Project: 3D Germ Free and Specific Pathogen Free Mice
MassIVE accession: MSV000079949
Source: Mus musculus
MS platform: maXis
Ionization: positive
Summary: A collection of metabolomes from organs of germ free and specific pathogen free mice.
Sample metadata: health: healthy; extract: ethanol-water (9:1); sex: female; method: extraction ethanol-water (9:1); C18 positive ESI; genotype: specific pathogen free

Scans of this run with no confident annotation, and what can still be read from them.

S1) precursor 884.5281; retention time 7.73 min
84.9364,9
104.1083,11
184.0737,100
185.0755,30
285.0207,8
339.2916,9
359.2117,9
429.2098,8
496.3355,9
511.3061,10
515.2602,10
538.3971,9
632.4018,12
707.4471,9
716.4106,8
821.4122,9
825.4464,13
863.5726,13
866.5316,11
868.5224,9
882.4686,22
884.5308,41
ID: Best ion formula, uncertain: C46H79NO13P+. A better scan would help confirm this.

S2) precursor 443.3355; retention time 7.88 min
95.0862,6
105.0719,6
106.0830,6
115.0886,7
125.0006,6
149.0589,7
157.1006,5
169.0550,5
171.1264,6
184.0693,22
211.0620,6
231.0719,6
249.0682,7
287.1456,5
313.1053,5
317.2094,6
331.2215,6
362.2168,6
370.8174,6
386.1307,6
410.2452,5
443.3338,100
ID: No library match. Formula: undetermined. Small ions: 157.1006 C12H13+, 95.0862 C7H11+.

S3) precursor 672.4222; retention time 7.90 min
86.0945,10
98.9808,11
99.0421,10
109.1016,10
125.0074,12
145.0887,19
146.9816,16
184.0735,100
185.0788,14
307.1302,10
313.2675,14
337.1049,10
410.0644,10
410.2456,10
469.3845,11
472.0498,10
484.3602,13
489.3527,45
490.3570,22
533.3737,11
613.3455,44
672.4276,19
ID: Best ion formula, uncertain: C33H64NNaO9P+.
Peaks: 99.0421 C3H8NaO2+; 109.1016 C8H13+; 125.0074 C2H5O6+; 145.0887 C10H11N+•; 146.9816 C2H5NaO4P+; 410.2456 C20H38NNaO4P+; 469.3845 C26H54NaO5+; 484.3602 C25H51NNaO6+ (loss of C8H13O3P); 489.3527 C28H50NaO5+ (loss of C5H14NO4P); 613.3455 C30H55NaO9P+ (loss of C3H9N); 672.4276 C33H64NNaO9P+ precursor

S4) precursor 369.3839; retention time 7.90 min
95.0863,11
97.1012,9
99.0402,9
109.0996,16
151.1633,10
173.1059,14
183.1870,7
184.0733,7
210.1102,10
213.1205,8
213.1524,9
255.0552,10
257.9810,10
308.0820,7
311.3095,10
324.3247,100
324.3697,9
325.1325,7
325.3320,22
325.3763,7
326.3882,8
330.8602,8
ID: Best ion formula, uncertain: C23H49N2O+.
Peaks: 95.0863 C7H11+; 97.1012 C7H13+; 324.3247 C21H42NO+ (loss of C2H7N)
Possible structures for C23H48N2O [M+H]+ (probability): Stearamidopropyl dimethylamine, CCCCCCCCCCCCCCCCCC(=O)NCCCN(C)C, p=0.46; N-[3-(dimethylamino)propyl]-16-methylheptadecanamide, CC(C)CCCCCCCCCCCCCCC(=O)NCCCN(C)C, p=0.19; not listed, p=0.35

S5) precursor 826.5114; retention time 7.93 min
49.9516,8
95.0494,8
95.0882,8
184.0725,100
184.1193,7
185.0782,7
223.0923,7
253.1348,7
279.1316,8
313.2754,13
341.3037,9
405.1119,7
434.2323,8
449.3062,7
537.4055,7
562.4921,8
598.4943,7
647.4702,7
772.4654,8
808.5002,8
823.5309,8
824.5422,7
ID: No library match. Formula: undetermined. Small ions: 95.0494 C6H7O+.

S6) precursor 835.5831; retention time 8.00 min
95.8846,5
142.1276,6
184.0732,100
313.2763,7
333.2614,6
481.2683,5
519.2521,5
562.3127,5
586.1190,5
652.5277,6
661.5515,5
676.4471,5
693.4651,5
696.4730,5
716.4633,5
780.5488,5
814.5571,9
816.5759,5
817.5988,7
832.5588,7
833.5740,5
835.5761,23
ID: Best ion formula, uncertain: C43H84N2O11P+. A better scan would help confirm this.
Peaks: 481.2683 C21H42N2O8P+; 562.3127 C27H49NO9P+; 835.5761 C43H84N2O11P+ precursor

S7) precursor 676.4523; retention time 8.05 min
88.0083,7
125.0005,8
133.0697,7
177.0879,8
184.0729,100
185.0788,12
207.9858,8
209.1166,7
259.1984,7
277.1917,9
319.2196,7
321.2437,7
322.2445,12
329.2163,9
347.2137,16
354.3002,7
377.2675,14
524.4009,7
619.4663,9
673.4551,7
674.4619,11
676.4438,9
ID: Best ion formula, uncertain: C35H67NO9P+. Class: Glycerophospholipids.
Peaks: 125.0005 C2H6O4P+; 207.9858 CH7NO9P+; 209.1166 C12H17O3+; 277.1917 C14H30O3P+; 321.2437 C20H33O3+; 354.3002 C21H40NO3+; 377.2675 C23H37O4+

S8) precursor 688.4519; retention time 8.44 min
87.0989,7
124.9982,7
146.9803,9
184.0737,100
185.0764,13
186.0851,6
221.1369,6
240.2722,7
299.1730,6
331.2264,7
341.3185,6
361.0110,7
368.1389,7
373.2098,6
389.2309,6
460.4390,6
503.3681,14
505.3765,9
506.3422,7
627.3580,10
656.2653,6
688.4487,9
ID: Likely the lipid PS O-30:3 (C36H66NO9P, [M+H]+).
Peaks: 331.2264 C21H31O3+; 341.3185 C25H41+; 389.2309 C16H38O8P+; 688.4487 C36H67NO9P+ precursor
